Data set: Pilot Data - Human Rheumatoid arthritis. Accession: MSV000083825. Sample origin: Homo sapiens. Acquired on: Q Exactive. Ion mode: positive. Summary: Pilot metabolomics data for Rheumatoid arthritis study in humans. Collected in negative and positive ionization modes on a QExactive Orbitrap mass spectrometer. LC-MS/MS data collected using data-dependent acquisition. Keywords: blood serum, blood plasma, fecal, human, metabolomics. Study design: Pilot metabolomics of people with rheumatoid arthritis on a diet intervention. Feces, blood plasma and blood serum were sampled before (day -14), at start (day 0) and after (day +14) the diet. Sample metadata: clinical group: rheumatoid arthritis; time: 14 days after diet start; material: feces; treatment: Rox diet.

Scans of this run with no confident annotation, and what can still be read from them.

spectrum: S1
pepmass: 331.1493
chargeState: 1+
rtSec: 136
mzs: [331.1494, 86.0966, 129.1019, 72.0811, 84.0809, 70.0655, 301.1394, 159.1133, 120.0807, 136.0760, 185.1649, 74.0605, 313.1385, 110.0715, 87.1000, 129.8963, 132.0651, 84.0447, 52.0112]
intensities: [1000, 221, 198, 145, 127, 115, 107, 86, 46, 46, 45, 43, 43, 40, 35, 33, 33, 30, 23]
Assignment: Precursor loses H2O to 313.1385, CH2O to 301.1394. Tentative formulas, best first: C14H23N2O7+ 0.87. If right, neutral C14H22N2O7, [M+H]+. If C14H23N2O7+: fragments: 313.1385 C14H21N2O6+, 301.1394 C13H21N2O6+, 185.1649 C10H21N2O+, 159.1133 C7H15N2O2+, 136.0760 C8H10NO+, 132.0651 C5H10NO3+, 129.1019 C6H13N2O+, 120.0807 C8H10N+, 86.0966 C5H12N+, 84.0809 C5H10N+, 84.0447 C4H6NO+, 74.0605 C3H8NO+, 72.0811 C4H10N+, 70.0655 C4H8N+. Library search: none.

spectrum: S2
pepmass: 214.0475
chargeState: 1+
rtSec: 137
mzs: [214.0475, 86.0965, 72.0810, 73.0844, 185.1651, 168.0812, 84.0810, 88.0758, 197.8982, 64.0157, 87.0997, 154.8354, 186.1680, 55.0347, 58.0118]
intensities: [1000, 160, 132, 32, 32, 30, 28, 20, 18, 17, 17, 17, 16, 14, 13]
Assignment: Tentative composition C10H9NNaO3+. This spectrum alone may not be enough to confirm it.

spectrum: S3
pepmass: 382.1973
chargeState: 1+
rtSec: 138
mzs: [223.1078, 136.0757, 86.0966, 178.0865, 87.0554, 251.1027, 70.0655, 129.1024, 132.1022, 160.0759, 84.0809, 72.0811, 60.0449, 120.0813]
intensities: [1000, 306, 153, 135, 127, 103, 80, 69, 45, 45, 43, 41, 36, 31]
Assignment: [M+H]+ of C18H27N3O6; a weak lead is Ser-Tyr-Ile, CCC(C)C(NC(=O)C(Cc1ccc(O)cc1)NC(=O)C(N)CO)C(=O)O or something close to it. Class: Polypeptides. (p = 0.52).
Annotated peaks: 251.1027 C12H15N2O4+ | 223.1078 C11H15N2O3+ | 178.0865 C10H12NO2+ | 160.0759 C10H10NO+ | 136.0757 C8H10NO+ | 132.1022 C6H14NO2+ | 129.1024 C6H13N2O+ | 87.0554 C3H7N2O+ | 86.0966 C5H12N+ | 84.0809 C5H10N+ | 72.0811 C4H10N+ | 70.0655 C4H8N+
Possible structures for C18H27N3O6 [M+H]+ (probability): Ser-Tyr-Ile, CCC(C)C(NC(=O)C(Cc1ccc(O)cc1)NC(=O)C(N)CO)C(=O)O: 18% | Ser-Tyr-Leu, CC(C)CC(NC(=O)C(Cc1ccc(O)cc1)NC(=O)C(N)CO)C(=O)O: 13% | other: 69%
